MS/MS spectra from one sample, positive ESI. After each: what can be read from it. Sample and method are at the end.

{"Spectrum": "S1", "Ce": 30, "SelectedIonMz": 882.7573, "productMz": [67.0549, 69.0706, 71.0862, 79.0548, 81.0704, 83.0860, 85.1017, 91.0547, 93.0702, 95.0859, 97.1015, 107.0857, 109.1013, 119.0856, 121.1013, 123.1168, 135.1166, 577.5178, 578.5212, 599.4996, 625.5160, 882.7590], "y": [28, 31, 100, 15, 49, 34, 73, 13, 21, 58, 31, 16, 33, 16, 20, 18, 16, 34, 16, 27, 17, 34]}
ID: Low-mass fragments fit 135.1166 C10H15+, 121.1013 C9H13+, 119.0856 C9H11+, 109.1013 C8H13+, 107.0857 C8H11+, 97.1015 C7H13+, 95.0859 C7H11+, 93.0702 C7H9+, 91.0547 C7H7+, 85.1017 C6H13+, 83.0860 C6H11+, 81.0704 C6H9+, 79.0548 C6H7+, 71.0862 C5H11+, 69.0706 C5H9+, 67.0549 C5H7+. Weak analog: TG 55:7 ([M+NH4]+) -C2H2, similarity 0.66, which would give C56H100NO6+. The spectrum may be mixed. Retention time: 20.9 min.

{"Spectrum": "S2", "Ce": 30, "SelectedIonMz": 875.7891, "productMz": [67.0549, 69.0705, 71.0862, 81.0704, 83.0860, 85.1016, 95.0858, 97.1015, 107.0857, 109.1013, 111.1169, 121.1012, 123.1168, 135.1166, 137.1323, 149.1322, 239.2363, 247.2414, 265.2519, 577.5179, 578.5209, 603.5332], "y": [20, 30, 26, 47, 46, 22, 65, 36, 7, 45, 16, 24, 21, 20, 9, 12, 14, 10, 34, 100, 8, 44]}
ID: Low-mass fragments fit 149.1322 C11H17+, 137.1323 C10H17+, 135.1166 C10H15+, 121.1012 C9H13+, 111.1169 C8H15+, 109.1013 C8H13+, 107.0857 C8H11+, 97.1015 C7H13+, 95.0858 C7H11+, 85.1016 C6H13+, 83.0860 C6H11+, 81.0704 C6H9+, 71.0862 C5H11+, 69.0705 C5H9+, 67.0549 C5H7+. Retention time: 20.9 min.

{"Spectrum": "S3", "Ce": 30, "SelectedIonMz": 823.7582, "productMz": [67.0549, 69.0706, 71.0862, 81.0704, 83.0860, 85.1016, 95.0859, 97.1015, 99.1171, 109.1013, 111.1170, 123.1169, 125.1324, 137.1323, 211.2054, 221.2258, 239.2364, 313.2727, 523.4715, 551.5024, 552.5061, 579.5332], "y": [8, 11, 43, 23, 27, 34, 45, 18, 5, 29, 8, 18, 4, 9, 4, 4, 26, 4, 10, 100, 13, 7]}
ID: Tentative composition C51H100NO6+. Retention time: 20.9 min.

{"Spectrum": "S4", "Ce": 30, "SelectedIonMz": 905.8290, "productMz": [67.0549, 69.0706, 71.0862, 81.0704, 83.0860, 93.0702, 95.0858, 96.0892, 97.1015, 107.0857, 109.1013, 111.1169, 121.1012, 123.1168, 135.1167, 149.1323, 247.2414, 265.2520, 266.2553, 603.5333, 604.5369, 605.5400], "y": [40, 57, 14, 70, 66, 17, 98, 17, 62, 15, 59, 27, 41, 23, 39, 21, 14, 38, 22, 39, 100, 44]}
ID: Ion formula C56H109N2O6+; adduct and structure open. Another ion of the same compound would help confirm this. Retention time: 20.9 min.
Peak formulas, by exact mass: 603.5333 C34H71N2O6+ | 149.1323 C11H17+ | 135.1167 C10H15+ | 121.1012 C9H13+ | 111.1169 C8H15+ | 109.1013 C8H13+ | 107.0857 C8H11+ | 97.1015 C7H13+ | 95.0858 C7H11+ | 93.0702 C7H9+ | 83.0860 C6H11+ | 81.0704 C6H9+ | 71.0862 C5H11+ | 69.0706 C5H9+ | 67.0549 C5H7+

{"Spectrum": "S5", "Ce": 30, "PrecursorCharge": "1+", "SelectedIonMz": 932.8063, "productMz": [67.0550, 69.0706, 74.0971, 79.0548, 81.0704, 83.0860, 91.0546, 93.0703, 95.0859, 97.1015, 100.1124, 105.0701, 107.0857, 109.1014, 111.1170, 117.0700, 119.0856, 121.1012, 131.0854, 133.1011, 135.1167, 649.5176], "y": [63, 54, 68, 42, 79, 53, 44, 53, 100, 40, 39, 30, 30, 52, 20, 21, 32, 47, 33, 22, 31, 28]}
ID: Low-mass fragments fit 135.1167 C10H15+, 133.1011 C10H13+, 131.0854 C10H11+, 121.1012 C9H13+, 119.0856 C9H11+, 117.0700 C9H9+, 111.1170 C8H15+, 109.1014 C8H13+, 107.0857 C8H11+, 105.0701 C8H9+, 100.1124 C6H14N+, 97.1015 C7H13+, 95.0859 C7H11+, 93.0703 C7H9+, 91.0546 C7H7+, 83.0860 C6H11+, 81.0704 C6H9+, 79.0548 C6H7+, 74.0971 C4H12N+, 69.0706 C5H9+, 67.0550 C5H7+. Commonly read as 91.0546 (benzyl or tropylium), though other structures fit. Retention time: 20.9 min.

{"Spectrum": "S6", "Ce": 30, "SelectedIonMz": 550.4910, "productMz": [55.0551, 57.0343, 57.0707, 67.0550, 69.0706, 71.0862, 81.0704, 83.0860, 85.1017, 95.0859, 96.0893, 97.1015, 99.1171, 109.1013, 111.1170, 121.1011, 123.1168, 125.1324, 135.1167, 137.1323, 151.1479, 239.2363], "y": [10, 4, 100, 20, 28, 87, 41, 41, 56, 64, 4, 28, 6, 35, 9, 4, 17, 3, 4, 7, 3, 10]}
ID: Ion formula C35H65O4+; adduct and structure open. What was isolated is the M+1 isotope of that ion. Retention time: 20.9 min.

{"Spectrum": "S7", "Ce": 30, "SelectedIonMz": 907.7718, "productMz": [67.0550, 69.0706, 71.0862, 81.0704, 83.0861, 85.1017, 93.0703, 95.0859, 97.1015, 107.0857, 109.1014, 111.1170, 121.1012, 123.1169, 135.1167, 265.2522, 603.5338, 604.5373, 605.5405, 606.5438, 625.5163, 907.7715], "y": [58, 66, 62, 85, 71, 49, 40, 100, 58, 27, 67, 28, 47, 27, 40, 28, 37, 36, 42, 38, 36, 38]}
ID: Tentative composition C57H104NaO6+. Retention time: 20.9 min.
Peak formulas, by exact mass: 907.7715 C57H104NaO6+ (precursor) | 625.5163 C39H70NaO4+ | 265.2522 C18H33O+ | 135.1167 C10H15+ | 121.1012 C9H13+ | 111.1170 C8H15+ | 109.1014 C8H13+ | 107.0857 C8H11+ | 97.1015 C7H13+ | 95.0859 C7H11+ | 93.0703 C7H9+ | 85.1017 C6H13+ | 83.0861 C6H11+ | 81.0704 C6H9+ | 71.0862 C5H11+ | 69.0706 C5H9+ | 67.0550 C5H7+

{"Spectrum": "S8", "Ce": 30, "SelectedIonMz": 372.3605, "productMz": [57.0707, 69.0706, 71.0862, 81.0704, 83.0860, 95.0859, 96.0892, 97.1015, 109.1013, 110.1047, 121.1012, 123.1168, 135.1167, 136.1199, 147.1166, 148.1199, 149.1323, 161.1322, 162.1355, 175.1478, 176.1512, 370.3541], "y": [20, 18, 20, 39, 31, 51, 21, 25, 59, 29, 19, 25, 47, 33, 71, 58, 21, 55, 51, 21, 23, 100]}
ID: Low-mass fragments fit 161.1322 C12H17+, 149.1323 C11H17+, 147.1166 C11H15+, 135.1167 C10H15+, 121.1012 C9H13+, 109.1013 C8H13+, 97.1015 C7H13+, 95.0859 C7H11+, 83.0860 C6H11+, 81.0704 C6H9+, 71.0862 C5H11+, 69.0706 C5H9+. Retention time: 20.9 min.

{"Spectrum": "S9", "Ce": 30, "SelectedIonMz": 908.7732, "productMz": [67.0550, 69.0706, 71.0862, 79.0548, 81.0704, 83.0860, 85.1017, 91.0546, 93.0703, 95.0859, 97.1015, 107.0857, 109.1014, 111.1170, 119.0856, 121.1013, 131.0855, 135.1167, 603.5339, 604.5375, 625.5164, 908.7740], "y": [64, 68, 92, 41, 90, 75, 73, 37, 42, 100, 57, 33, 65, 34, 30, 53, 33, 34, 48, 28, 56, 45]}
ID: Tentative composition C57H104NaO6+. The spectrum may be mixed. Retention time: 20.9 min.

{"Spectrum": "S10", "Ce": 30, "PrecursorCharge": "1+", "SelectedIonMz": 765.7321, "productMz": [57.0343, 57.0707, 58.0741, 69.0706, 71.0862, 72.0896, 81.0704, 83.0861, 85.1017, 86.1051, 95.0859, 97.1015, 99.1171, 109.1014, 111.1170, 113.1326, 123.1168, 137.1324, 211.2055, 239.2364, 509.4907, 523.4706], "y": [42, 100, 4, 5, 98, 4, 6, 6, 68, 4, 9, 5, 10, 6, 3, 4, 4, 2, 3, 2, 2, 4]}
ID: Tentative composition C49H97O5+. Retention time: 20.9 min.
Peak formulas, by exact mass: 109.1014 C8H13+ | 99.1171 C7H15+ | 97.1015 C7H13+ | 95.0859 C7H11+ | 85.1017 C6H13+ | 83.0861 C6H11+ | 81.0704 C6H9+ | 71.0862 C5H11+ | 69.0706 C5H9+ | 57.0707 C4H9+ | 57.0343 C3H5O+

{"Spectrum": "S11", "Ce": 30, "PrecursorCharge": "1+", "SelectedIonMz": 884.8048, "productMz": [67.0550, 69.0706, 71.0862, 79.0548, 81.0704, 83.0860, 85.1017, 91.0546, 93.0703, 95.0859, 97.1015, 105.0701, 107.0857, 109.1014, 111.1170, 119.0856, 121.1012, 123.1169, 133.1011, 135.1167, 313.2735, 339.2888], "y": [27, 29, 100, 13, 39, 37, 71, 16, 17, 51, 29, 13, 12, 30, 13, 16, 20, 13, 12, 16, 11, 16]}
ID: Low-mass fragments fit 135.1167 C10H15+, 133.1011 C10H13+, 121.1012 C9H13+, 119.0856 C9H11+, 111.1170 C8H15+, 109.1014 C8H13+, 107.0857 C8H11+, 105.0701 C8H9+, 97.1015 C7H13+, 95.0859 C7H11+, 93.0703 C7H9+, 91.0546 C7H7+, 85.1017 C6H13+, 83.0860 C6H11+, 81.0704 C6H9+, 79.0548 C6H7+, 71.0862 C5H11+, 69.0706 C5H9+, 67.0550 C5H7+. Commonly read as 91.0546 (benzyl or tropylium), though other structures fit. Retention time: 20.9 min.

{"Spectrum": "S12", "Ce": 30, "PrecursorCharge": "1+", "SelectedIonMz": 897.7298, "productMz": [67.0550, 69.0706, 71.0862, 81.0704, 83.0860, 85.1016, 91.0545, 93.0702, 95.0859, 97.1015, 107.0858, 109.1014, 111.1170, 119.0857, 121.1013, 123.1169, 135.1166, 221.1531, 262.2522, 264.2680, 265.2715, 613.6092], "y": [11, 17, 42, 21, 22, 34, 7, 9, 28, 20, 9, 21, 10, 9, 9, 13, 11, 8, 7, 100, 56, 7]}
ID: Low-mass fragments fit 135.1166 C10H15+, 121.1013 C9H13+, 119.0857 C9H11+, 111.1170 C8H15+, 109.1014 C8H13+, 107.0858 C8H11+, 97.1015 C7H13+, 95.0859 C7H11+, 93.0702 C7H9+, 91.0545 C7H7+, 85.1016 C6H13+, 83.0860 C6H11+, 81.0704 C6H9+, 71.0862 C5H11+, 69.0706 C5H9+, 67.0550 C5H7+. Retention time: 20.9 min.

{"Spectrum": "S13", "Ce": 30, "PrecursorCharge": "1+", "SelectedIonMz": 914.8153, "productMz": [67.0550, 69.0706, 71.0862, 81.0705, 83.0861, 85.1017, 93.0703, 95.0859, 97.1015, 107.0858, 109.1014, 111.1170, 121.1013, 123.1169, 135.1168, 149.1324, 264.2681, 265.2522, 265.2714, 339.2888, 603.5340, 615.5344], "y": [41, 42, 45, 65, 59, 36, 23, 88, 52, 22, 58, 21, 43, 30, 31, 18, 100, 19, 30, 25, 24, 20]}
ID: Tentative composition C58H108NO6+. Retention time: 21.0 min.
Peak formulas, by exact mass: 615.5344 C40H71O4+ | 603.5340 C39H71O4+ | 339.2888 C21H39O3+ | 265.2522 C18H33O+ | 264.2681 C18H34N+ | 149.1324 C11H17+ | 135.1168 C10H15+ | 121.1013 C9H13+ | 111.1170 C8H15+ | 109.1014 C8H13+ | 107.0858 C8H11+ | 97.1015 C7H13+ | 95.0859 C7H11+ | 93.0703 C7H9+ | 85.1017 C6H13+ | 83.0861 C6H11+ | 81.0705 C6H9+ | 71.0862 C5H11+ | 69.0706 C5H9+ | 67.0550 C5H7+

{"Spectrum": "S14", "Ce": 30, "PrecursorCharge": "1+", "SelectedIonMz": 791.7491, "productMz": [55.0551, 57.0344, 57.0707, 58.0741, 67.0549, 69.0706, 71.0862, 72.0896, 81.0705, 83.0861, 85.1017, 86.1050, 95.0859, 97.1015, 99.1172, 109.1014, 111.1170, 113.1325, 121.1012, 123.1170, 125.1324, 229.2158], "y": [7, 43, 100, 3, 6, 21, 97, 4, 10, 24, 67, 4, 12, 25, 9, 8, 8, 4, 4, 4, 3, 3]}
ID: Tentative composition C51H99O5+. Retention time: 21.0 min.
Peak formulas, by exact mass: 113.1325 C8H17+ | 111.1170 C8H15+ | 109.1014 C8H13+ | 99.1172 C7H15+ | 97.1015 C7H13+ | 95.0859 C7H11+ | 85.1017 C6H13+ | 83.0861 C6H11+ | 81.0705 C6H9+ | 71.0862 C5H11+ | 69.0706 C5H9+ | 67.0549 C5H7+ | 57.0707 C4H9+ | 57.0344 C3H5O+ | 55.0551 C4H7+

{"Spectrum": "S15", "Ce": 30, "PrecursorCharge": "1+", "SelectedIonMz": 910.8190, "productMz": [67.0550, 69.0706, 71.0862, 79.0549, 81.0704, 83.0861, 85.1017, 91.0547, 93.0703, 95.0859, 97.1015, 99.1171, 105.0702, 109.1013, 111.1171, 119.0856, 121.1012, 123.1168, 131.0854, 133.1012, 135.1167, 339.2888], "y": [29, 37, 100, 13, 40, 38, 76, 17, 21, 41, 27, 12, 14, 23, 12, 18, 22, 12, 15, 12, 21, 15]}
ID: Tentative composition C59H108NO5+. Retention time: 21.0 min.
Peak formulas, by exact mass: 339.2888 C21H39O3+ | 135.1167 C10H15+ | 133.1012 C10H13+ | 131.0854 C10H11+ | 121.1012 C9H13+ | 119.0856 C9H11+ | 111.1171 C8H15+ | 109.1013 C8H13+ | 105.0702 C8H9+ | 99.1171 C7H15+ | 97.1015 C7H13+ | 95.0859 C7H11+ | 93.0703 C7H9+ | 91.0547 C7H7+ | 85.1017 C6H13+ | 83.0861 C6H11+ | 81.0704 C6H9+ | 79.0549 C6H7+ | 71.0862 C5H11+ | 69.0706 C5H9+ | 67.0550 C5H7+

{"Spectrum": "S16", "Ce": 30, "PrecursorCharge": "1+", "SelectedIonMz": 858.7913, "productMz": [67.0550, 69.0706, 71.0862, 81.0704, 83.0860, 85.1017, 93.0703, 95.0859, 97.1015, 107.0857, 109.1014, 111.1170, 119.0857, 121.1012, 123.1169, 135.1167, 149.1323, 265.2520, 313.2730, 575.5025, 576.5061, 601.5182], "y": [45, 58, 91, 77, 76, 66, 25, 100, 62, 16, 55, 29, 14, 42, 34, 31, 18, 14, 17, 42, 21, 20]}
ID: Tentative composition C55H104NO5+. Retention time: 21.0 min.
Peak formulas, by exact mass: 601.5182 C39H69O4+ | 575.5025 C37H67O4+ | 149.1323 C11H17+ | 135.1167 C10H15+ | 121.1012 C9H13+ | 119.0857 C9H11+ | 111.1170 C8H15+ | 109.1014 C8H13+ | 107.0857 C8H11+ | 97.1015 C7H13+ | 95.0859 C7H11+ | 93.0703 C7H9+ | 85.1017 C6H13+ | 83.0860 C6H11+ | 81.0704 C6H9+ | 71.0862 C5H11+ | 69.0706 C5H9+ | 67.0550 C5H7+

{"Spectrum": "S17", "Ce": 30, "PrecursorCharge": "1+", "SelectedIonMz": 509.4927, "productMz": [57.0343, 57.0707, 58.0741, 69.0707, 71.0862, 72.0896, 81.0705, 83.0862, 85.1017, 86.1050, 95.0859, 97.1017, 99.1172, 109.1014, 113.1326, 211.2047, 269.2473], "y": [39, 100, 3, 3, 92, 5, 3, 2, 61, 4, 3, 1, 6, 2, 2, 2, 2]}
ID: Tentative composition C33H65O3+. Retention time: 21.0 min.
Peak formulas, by exact mass: 99.1172 C7H15+ | 85.1017 C6H13+ | 71.0862 C5H11+ | 57.0707 C4H9+ | 57.0343 C3H5O+

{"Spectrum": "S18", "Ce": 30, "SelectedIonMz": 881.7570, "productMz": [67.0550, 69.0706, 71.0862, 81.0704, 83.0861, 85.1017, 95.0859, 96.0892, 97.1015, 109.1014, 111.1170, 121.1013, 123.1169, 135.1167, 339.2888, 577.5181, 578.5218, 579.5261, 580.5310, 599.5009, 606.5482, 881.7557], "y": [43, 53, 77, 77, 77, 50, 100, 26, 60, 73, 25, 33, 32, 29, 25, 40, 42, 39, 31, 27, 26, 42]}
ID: Tentative composition C55H102NaO6+. Retention time: 21.0 min.
Peak formulas, by exact mass: 881.7557 C55H102NaO6+ (precursor) | 599.5009 C37H68NaO4+ | 135.1167 C10H15+ | 121.1013 C9H13+ | 111.1170 C8H15+ | 109.1014 C8H13+ | 97.1015 C7H13+ | 95.0859 C7H11+ | 85.1017 C6H13+ | 83.0861 C6H11+ | 81.0704 C6H9+ | 71.0862 C5H11+ | 69.0706 C5H9+ | 67.0550 C5H7+

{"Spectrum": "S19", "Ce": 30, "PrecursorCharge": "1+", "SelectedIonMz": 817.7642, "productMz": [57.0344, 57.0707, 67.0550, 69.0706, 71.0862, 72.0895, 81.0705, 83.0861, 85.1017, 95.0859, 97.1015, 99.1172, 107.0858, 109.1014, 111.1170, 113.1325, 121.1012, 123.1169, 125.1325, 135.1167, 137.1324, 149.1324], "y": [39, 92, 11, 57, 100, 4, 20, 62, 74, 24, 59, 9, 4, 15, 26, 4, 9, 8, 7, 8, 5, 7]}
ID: Tentative composition C53H101O5+. Retention time: 21.0 min.
Peak formulas, by exact mass: 149.1324 C11H17+ | 137.1324 C10H17+ | 135.1167 C10H15+ | 125.1325 C9H17+ | 121.1012 C9H13+ | 111.1170 C8H15+ | 109.1014 C8H13+ | 99.1172 C7H15+ | 97.1015 C7H13+ | 95.0859 C7H11+ | 85.1017 C6H13+ | 83.0861 C6H11+ | 81.0705 C6H9+ | 71.0862 C5H11+ | 69.0706 C5H9+ | 67.0550 C5H7+ | 57.0707 C4H9+ | 57.0344 C3H5O+

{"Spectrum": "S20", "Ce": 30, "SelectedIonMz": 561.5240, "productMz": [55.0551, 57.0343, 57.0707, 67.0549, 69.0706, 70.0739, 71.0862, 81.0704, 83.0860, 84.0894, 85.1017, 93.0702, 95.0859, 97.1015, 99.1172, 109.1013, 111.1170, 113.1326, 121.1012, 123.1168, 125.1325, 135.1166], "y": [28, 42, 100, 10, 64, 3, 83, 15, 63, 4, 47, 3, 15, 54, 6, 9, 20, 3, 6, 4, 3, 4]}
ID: Low-mass fragments fit 121.1012 C9H13+, 111.1170 C8H15+, 109.1013 C8H13+, 99.1172 C7H15+, 97.1015 C7H13+, 95.0859 C7H11+, 85.1017 C6H13+, 83.0860 C6H11+, 81.0704 C6H9+, 71.0862 C5H11+, 69.0706 C5H9+, 67.0549 C5H7+. Retention time: 21.0 min.

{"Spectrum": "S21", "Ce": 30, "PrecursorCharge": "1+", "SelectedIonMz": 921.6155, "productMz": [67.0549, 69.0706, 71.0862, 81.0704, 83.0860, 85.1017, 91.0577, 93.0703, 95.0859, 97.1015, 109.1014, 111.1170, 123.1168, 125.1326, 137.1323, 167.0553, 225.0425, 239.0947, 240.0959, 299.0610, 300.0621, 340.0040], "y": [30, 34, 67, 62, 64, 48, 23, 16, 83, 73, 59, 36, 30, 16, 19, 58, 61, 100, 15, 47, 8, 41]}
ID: Low-mass fragments fit 137.1323 C10H17+, 125.1326 C9H17+, 111.1170 C8H15+, 109.1014 C8H13+, 97.1015 C7H13+, 95.0859 C7H11+, 93.0703 C7H9+, 85.1017 C6H13+, 83.0860 C6H11+, 81.0704 C6H9+, 71.0862 C5H11+, 69.0706 C5H9+, 67.0549 C5H7+. Retention time: 21.0 min.

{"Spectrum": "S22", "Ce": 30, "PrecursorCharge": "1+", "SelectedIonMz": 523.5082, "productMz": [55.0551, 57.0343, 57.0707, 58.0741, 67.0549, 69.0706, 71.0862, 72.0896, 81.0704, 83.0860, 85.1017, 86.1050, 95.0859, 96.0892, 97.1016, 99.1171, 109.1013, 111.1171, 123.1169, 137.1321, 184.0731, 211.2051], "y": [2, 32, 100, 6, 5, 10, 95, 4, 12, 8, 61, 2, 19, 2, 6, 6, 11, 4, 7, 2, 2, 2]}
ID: Tentative composition C34H67O3+. Retention time: 21.0 min.
Peak formulas, by exact mass: 111.1171 C8H15+ | 109.1013 C8H13+ | 99.1171 C7H15+ | 97.1016 C7H13+ | 95.0859 C7H11+ | 85.1017 C6H13+ | 83.0860 C6H11+ | 81.0704 C6H9+ | 71.0862 C5H11+ | 69.0706 C5H9+ | 67.0549 C5H7+ | 57.0707 C4H9+ | 57.0343 C3H5O+

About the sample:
Organism or sample type: Cricetulus griseus
Instrument: Thermo Q Exactive Orbitrap
Material: Golgi membrane from CHO cells
Extract: acidified chloroform/methanol (1:2)
Sample: chromatography: Reversed phase; ACQUITY BEH C8 column (2.1 × 100 mm, 1.7 µm); Golgi membrane sample
Project: Analysis of short chain phosphatidylcholine (PC) on the Golgi membrane
Accession: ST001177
